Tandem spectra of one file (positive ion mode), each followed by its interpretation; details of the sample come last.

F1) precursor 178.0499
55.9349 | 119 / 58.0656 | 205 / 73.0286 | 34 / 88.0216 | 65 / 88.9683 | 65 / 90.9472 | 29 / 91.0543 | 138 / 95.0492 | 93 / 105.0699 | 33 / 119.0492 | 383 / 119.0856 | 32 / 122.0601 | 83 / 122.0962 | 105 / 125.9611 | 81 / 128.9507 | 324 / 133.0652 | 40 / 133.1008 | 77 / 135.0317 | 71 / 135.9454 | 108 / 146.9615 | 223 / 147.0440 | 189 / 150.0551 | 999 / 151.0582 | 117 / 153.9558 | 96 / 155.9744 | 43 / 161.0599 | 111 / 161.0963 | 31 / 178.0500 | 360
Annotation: Tentative composition C9H8NO3+. (p = 0.62). RT = 1.1 min.
Annotated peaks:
- 178.0500 C9H8NO3+ (precursor)
- 150.0551 C8H8NO2+ (loss of CO)
- 122.0601 C7H8NO+ (loss of C2O2)
- 119.0492 C8H7O+ (loss of CHNO2)
- 95.0492 C6H7O+ (loss of C3HNO2)
- 91.0543 C7H7+ (loss of C2HNO3)

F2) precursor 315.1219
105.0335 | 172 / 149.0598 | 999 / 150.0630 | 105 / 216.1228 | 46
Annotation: [M+H]+ of C18H18O5, probably Diethylene glycol dibenzoate, O=C(OCCOCCOC(=O)c1ccccc1)c1ccccc1. (p = 0.84). RT = 1.1 min.
Annotated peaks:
- 149.0598 C9H9O2+ (*CCOC(=O)c1ccccc1)
- 105.0335 C7H5O+ benzoyl
Candidates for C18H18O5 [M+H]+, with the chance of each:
- Diethylene glycol dibenzoate, O=C(OCCOCCOC(=O)c1ccccc1)c1ccccc1: 84%
- something else: 16%

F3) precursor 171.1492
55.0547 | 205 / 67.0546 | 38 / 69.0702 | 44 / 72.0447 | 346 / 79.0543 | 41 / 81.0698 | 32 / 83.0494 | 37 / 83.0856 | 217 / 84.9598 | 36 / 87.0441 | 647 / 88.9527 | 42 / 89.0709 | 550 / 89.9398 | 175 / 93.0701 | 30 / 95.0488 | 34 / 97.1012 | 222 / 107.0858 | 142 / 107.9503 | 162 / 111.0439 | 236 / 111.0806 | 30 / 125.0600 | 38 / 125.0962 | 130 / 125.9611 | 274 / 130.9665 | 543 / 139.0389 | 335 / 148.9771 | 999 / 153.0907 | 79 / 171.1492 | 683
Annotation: Ion C9H19N2O+, likely [M+H]+ of C9H18N2O; structure open. Much of the strong signal is not assigned to this ion. RT = 1.1 min

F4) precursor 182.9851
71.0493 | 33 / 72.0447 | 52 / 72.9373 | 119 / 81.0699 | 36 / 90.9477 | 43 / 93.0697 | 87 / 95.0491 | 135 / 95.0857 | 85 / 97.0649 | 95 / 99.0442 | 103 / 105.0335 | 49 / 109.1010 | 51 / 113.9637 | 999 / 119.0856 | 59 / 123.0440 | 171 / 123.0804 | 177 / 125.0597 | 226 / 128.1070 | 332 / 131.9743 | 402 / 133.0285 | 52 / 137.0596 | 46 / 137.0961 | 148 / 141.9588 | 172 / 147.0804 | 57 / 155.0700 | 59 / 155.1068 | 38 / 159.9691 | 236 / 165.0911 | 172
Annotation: Likely iron adduct ion: FeC5H7N2O2+. A better scan would help confirm this. (p = 0.92). RT = 1.1 min

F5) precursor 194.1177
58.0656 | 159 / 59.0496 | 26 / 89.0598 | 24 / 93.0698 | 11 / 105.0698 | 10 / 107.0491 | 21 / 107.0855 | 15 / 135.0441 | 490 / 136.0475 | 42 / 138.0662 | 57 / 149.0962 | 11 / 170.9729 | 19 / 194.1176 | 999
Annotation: Tentatively (4-carboxyphenyl)methyl-trimethylazanium, C[N+](C)(C)Cc1ccc(C(=O)O)cc1 or a related isomer (C11H16NO2, [M]+). (p = 0.52). RT = 1.2 min.
Annotated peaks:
- 194.1176 C11H16NO2+ (precursor)
- 135.0441 C8H7O2+ (loss of C3H9N)
- 107.0491 C7H7O+ (loss of C4H9NO)
- 59.0496 C3H7O+ (loss of C8H9NO)
- 58.0656 C3H8N+ (loss of C8H8O2)
Candidates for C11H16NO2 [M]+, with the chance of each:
- (4-carboxyphenyl)methyl-trimethylazanium, C[N+](C)(C)Cc1ccc(C(=O)O)cc1: 39%
- (3-carboxyphenyl)methyl-trimethylazanium, C[N+](C)(C)Cc1cccc(C(=O)O)c1: 6%
- something else: 55%

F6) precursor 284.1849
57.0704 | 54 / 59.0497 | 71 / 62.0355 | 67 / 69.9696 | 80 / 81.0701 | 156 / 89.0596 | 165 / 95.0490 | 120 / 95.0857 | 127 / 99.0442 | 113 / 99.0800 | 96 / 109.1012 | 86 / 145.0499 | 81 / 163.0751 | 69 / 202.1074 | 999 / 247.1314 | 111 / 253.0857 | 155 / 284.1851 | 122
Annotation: Tentative composition C15H26NO4+. This ion alone may not settle the call. (p = 0.87). RT = 1.3 min.
Annotated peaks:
- 284.1851 C15H26NO4+ (precursor)
- 202.1074 C9H16NO4+ (loss of C6H10)
- 145.0499 C6H9O4+ (loss of C9H17N)
- 109.1012 C8H13+ (loss of C7H13NO4)
- 99.0800 C6H11O+ (loss of C9H15NO3)
- 99.0442 C5H7O2+ (loss of C10H19NO2)
- 95.0857 C7H11+ (loss of C8H15NO4)
- 95.0490 C6H7O+ (loss of C9H19NO3)
- 81.0701 C6H9+
- 59.0497 C3H7O+
- 57.0704 C4H9+

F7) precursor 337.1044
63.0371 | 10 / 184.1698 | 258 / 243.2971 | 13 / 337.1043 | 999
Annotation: Tentative composition C18H18NaO5+. A better scan would help confirm this. RT = 1.3 min

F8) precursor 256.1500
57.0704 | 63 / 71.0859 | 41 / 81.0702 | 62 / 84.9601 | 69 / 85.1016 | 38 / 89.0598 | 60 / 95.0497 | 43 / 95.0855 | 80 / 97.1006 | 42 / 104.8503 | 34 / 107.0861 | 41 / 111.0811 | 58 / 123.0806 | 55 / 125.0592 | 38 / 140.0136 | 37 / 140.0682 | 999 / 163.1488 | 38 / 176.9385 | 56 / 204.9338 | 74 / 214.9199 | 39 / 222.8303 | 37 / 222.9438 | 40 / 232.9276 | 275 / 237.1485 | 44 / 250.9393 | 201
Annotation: Tentative composition C11H23NNaO4+. This ion alone may not settle the call. (p = 0.62). RT = 1.3 min.
Annotated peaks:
- 140.0682 C5H11NNaO2+ (loss of C6H12O2)
- 123.0806 C8H11O+ (loss of C3H12NNaO3)
- 111.0811 C7H11O+ (loss of C4H12NNaO3)
- 107.0861 C8H11+ (loss of C3H12NNaO4)
- 97.1006 C7H13+ (loss of C4H10NNaO4)
- 95.0855 C7H11+ (loss of C4H12NNaO4)
- 95.0497 C6H7O+ (loss of C5H16NNaO3)
- 89.0598 C4H9O2+ (loss of C7H14NNaO2)
- 81.0702 C6H9+ (loss of C5H14NNaO4)
- 71.0859 C5H11+ (loss of C6H12NNaO4)
- 57.0704 C4H9+ (loss of C7H14NNaO4)

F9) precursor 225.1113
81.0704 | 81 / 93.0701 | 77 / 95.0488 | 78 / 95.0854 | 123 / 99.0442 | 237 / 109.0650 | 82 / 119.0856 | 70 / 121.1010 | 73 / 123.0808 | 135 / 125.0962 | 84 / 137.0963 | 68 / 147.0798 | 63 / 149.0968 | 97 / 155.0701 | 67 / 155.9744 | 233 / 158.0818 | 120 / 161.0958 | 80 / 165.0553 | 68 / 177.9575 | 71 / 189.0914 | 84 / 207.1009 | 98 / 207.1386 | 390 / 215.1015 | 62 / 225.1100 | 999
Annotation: Neutral losses: H2O to 207.1009, 2 H2O to 189.0914, CH2O2 + H2O to 161.0958, C5H8O4 to 93.0701. Low-mass fragments fit 158.0818 C7H12NO3+, 149.0968 C10H13O+, 121.1010 C9H13+, 119.0856 C9H11+, 95.0854 C7H11+, 93.0701 C7H9+, 81.0704 C6H9+. RT = 1.3 min

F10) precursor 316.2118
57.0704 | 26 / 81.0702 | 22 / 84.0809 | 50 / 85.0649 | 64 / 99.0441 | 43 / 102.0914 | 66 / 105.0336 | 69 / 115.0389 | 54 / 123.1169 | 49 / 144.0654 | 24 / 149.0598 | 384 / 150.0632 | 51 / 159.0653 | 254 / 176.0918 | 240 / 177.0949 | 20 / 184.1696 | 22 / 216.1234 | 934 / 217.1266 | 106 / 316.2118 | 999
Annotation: Tentatively COC(=O)CCC(=O)OCCN1C(C)(C)CC(O)CC1(C)C or a related isomer (C16H29NO5, [M+H]+). (p = 0.52). RT = 1.3 min.
Annotated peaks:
- 316.2118 C16H30NO5+ (precursor)
- 216.1234 C10H18NO4+ (loss of C6H12O)
- 176.0918 C7H14NO4+ (loss of C9H16O)
- 159.0653 C7H11O4+ (loss of C9H19NO)
- 149.0598 C9H9O2+ (loss of C7H21NO3)
- 123.1169 C9H15+ (loss of C7H15NO5)
- 115.0389 C5H7O3+
- 105.0336 C7H5O+
- 102.0914 C5H12NO+
- 99.0441 C5H7O2+
- 85.0649 C5H9O+
- 84.0809 C5H10N+
Candidates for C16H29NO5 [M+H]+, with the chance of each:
- COC(=O)CCC(=O)OCCN1C(C)(C)CC(O)CC1(C)C: 41%
- C=C(CC(=O)OC)OOCCN1C(C)(C)CC(O)CC1(C)C: 7%
- COC(=O)CCC(=O)OCCN1C(C)(C)CCC(O)C1(C)C: 5%
- something else: 47%

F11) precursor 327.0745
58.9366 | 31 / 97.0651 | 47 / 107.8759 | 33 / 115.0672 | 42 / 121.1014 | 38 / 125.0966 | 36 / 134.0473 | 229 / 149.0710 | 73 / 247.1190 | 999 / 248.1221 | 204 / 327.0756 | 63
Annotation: Tentative composition C12H15N4O5S+. (p = 0.68). RT = 1.4 min.
Annotated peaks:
- 327.0756 C12H15N4O5S+ (precursor)
- 247.1190 C12H15N4O2+ (loss of SO3)
- 149.0710 C8H9N2O+ (loss of C4H6N2O4S)
- 134.0473 C7H6N2O+•
- 97.0651 C6H9O+

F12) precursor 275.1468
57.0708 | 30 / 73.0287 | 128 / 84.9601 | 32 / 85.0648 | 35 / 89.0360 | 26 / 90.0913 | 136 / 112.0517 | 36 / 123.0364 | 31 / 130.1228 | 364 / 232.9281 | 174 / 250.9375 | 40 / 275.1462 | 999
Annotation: Tentative composition C11H24NaO6+. This ion alone may not settle the call. RT = 1.4 min

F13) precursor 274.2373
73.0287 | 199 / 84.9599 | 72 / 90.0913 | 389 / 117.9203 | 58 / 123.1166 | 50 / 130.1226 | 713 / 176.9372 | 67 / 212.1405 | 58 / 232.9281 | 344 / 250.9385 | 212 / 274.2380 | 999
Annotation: Tentative composition C15H32NO3+. (p = 0.51). RT = 1.4 min.
Annotated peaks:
- 274.2380 C15H32NO3+ (precursor)
- 130.1226 C7H16NO+ (loss of C8H16O2)
- 123.1166 C9H15+ (loss of C6H17NO3)
- 90.0913 C4H12NO+ (loss of C11H20O2)
- 73.0287 C3H5O2+

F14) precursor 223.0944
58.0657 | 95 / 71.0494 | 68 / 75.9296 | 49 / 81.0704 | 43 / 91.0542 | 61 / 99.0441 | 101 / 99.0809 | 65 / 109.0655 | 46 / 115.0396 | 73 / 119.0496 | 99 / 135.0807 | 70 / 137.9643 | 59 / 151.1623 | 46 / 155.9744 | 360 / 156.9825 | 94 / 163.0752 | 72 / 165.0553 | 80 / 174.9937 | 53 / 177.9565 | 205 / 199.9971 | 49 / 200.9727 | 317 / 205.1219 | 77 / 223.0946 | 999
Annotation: Tentative composition C10H16NaO4+. A better scan would help confirm this. RT = 1.4 min

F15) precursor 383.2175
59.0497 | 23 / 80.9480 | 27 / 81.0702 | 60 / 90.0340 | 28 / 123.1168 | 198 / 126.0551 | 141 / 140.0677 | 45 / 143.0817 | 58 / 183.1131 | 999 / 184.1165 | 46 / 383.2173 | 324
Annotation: Tentative composition C19H31N2O6+. (p = 0.65). RT = 1.4 min.
Annotated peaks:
- 383.2173 C19H31N2O6+ (precursor)
- 183.1131 C9H15N2O2+
- 143.0817 C6H11N2O2+
- 126.0551 C6H8NO2+
- 123.1168 C9H15+
- 81.0702 C6H9+
Candidates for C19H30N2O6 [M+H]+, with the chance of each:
- CC1(C)CC(OC(=O)CCC(=O)O)CC(C)(C)N1CCN1C(=O)CCC1=O (in silico): 14%
- something else: 86%

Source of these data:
Acquired on: Q Exactive
Method: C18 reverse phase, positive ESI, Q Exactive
Run type: blank
Keywords: SEED, untargeted metabolomics, fecal
